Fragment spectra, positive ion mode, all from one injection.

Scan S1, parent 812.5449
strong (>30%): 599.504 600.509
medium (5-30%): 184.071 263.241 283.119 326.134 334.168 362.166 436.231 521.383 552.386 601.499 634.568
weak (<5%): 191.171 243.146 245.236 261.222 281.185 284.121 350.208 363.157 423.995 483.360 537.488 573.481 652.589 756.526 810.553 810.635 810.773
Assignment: Tentatively the lipid PS 38:4 (C44H78NO10P, [M+H]+). A better scan would help confirm this. RT 10.1 min.
Peaks: 601.499 C42H65O2+; 600.509 C35H71NO4P+; 599.504 C39H67O4+; 537.488 C34H65O4+; 521.383 C31H53O6+; 483.360 C28H52O4P+; 350.208 C16H33NO5P+; 283.119 C17H17NO3+•; 261.222 C18H29O+

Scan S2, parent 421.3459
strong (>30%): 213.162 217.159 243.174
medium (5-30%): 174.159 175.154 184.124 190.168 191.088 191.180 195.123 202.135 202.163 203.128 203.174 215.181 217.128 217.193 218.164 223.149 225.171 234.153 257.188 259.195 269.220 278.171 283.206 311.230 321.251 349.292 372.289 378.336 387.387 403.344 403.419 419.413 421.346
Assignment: Best ion formula, uncertain: C30H45O+. RT 9.5 min.

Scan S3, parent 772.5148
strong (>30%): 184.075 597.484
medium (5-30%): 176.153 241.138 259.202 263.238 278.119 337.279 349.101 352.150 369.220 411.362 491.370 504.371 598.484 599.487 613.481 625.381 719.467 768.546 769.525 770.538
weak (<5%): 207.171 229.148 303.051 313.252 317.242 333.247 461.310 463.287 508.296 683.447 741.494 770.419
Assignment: Tentatively the lipid PS 35:3 (C41H74NO10P, [M+H]+). A better scan would help confirm this. RT 8.7 min.
Peaks: 719.467 C41H68O8P+ (loss of 2 H2O + NH3); 598.484 C38H64NO4+; 597.484 C32H70O7P+; 411.362 C29H47O+; 352.150 C14H27NO7P+; 313.252 C22H33O+; 303.051 C15H11O7+; 184.075 C12H10NO+

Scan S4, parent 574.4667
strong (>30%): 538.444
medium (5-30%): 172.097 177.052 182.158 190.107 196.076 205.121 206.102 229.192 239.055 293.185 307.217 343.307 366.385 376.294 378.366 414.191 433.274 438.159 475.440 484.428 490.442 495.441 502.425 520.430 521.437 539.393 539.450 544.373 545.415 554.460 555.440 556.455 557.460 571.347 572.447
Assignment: Best ion formula, uncertain: C32H64NO7+. A better scan would help confirm this. RT 8.9 min.
Peaks: 556.455 C32H62NO6+ (loss of H2O); 538.444 C32H60NO5+ (loss of 2 H2O); 502.425 C32H56NO3+ (loss of H8O4); 495.441 C31H59O4+ (loss of CH5NO3); 206.102 C8H16NO5+; 205.121 C13H17O2+; 190.107 C8H16NO4+; 172.097 C8H14NO3+

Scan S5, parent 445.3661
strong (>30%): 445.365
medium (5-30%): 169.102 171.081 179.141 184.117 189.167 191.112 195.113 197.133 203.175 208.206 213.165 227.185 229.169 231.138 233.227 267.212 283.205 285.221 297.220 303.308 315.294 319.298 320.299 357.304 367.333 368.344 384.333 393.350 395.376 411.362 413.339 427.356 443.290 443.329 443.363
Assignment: Best ion formula, uncertain: C29H49O3+. A better scan would help confirm this. RT 9.8 min.

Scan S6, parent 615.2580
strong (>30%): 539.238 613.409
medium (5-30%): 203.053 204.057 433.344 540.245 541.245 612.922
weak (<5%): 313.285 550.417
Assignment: Best ion formula, uncertain: C34H40NaO9+. RT 8.3 min.
Peaks: 540.245 C32H37NaO6+•; 539.238 C32H36NaO6+ (loss of C2H4O3); 203.053 C6H12NaO6+
Chance of each structure for C34H40O9 [M+Na]+: COc1cc(CC2CC#CC3CCCC34CCC(C4)Oc3cc(cc(O)c3O)C3CC(OC(=O)CO)CC2O3)ccc1O (in silico) 0.17; none of these 0.83

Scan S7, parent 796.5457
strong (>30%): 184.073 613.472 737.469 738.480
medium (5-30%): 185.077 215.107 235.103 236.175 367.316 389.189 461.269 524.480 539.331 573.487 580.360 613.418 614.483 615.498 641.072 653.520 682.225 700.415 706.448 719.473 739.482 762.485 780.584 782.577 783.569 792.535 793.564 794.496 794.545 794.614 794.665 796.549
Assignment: Best ion formula, uncertain: C42H80NNaO9P+. RT 9.1 min.
Peaks: 796.549 precursor; 738.480 C39H72NaO9P+•; 737.469 C39H71NaO9P+ (loss of C3H9N); 215.107 C14H15O2+

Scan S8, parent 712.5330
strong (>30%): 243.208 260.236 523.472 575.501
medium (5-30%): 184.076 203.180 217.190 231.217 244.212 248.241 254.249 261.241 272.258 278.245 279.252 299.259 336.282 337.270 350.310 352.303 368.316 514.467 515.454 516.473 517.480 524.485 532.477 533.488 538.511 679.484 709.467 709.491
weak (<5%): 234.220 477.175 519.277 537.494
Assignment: Tentatively the lipid HexCer 34:3;O3 (C40H73NO9, [M+H]+). A better scan would help confirm this. RT 8.4 min.
Peaks: 575.501 C37H67O4+; 523.472 C33H63O4+; 517.480 C31H65O5+; 368.316 C22H42NO3+; 299.259 C18H35O3+; 272.258 C16H34NO2+; 260.236 C18H30N+; 203.180 C15H23+; 184.076 C12H10NO+

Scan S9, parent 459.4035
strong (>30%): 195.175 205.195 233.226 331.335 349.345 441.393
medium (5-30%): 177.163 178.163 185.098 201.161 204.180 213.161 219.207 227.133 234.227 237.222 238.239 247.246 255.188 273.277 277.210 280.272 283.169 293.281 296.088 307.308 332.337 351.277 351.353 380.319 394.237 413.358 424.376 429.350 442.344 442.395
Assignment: Tentatively the lipid MG 24:0;O (C27H54O5, [M+H]+). Much of the strong signal is not assigned to this ion. RT 8.6 min.

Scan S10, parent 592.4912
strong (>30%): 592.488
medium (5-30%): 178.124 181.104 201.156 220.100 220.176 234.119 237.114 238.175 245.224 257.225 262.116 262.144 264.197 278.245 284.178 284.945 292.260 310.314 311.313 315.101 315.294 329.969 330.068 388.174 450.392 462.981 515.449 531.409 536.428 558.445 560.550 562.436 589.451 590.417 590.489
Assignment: Composition C34H67NNaO5+; not identified further. Another ion of the same compound would help confirm this. RT 9.9 min.

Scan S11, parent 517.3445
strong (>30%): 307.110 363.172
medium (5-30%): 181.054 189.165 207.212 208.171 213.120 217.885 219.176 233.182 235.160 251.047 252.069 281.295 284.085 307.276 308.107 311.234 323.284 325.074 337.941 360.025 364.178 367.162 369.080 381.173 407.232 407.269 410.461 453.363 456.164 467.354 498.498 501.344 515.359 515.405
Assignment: Ion C31H50O4P+, likely [M+H]+ of C31H49O4P; structure open. Likely class: Organic phosphoric acids and derivatives. A better scan would help confirm this. RT 9.8 min.
Peaks: 407.269 C24H40O3P+; 364.178 C20H29O4P+•; 363.172 C20H28O4P+; 311.234 C15H36O4P+; 307.110 C16H20O4P+; 251.047 C12H12O4P+
Chance of each structure for C31H49O4P [M+H]+: CC(C)OP(=O)(Oc1ccc(C(C)(C)C)cc1C(C)(C)C)Oc1ccc(C(C)(C)C)cc1C(C)(C)C (in silico) 0.13; CCCOP(=O)(Oc1ccc(C(C)(C)C)cc1C(C)(C)C)Oc1ccc(C(C)(C)C)cc1C(C)(C)C (in silico) 0.06; none of these 0.81

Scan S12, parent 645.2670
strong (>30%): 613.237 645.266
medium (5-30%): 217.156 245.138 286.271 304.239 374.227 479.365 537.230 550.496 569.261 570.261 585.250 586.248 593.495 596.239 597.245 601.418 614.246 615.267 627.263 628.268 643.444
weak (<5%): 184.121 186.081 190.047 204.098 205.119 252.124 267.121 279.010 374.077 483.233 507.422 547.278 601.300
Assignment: Best ion formula, uncertain: C35H42NaO10+. RT 8.8 min.

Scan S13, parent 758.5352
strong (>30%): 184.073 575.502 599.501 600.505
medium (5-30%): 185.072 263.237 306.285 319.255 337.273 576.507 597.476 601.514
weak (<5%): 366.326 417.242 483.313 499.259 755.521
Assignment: Best ion formula, uncertain: C41H77NO9P+. A better scan would help confirm this. RT 8.9 min.
Peaks: 599.501 C39H67O4+; 575.502 C37H67O4+; 337.273 C21H37O3+; 263.237 C18H31O+; 184.073 C5H15NO4P+

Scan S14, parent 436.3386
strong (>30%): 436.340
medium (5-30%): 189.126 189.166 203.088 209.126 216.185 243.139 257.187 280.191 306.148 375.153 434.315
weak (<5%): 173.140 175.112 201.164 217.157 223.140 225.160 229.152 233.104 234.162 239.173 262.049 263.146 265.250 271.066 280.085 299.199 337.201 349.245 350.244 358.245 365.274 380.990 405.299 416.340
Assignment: Best ion formula, uncertain: C24H47NNaO4+. Another ion of the same compound would help confirm this. RT 8.2 min.

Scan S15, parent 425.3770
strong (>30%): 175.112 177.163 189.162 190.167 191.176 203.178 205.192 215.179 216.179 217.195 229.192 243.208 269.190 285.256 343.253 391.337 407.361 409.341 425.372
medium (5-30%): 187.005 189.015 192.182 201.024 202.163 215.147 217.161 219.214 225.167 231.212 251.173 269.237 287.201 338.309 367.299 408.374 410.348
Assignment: Composition C30H49O+; not identified further. Much of the strong signal is not assigned to this ion. RT 9.1 min.

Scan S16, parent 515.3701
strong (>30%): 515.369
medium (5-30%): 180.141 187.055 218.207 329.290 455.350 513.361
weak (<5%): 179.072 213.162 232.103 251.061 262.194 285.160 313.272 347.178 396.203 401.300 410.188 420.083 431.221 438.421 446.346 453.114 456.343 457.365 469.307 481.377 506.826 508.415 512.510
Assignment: Best ion formula, uncertain: C30H52NaO5+. A better scan would help confirm this. RT 9.5 min.

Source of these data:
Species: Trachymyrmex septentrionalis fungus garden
MS platform: maXis
Study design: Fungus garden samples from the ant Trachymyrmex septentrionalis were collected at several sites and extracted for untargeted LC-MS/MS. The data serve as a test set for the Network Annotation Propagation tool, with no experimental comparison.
Sample metadata: material: fungus garden; method: C18 reversed phase, ESI, maXis Q-TOF; extract: dichloromethane/methanol
Project: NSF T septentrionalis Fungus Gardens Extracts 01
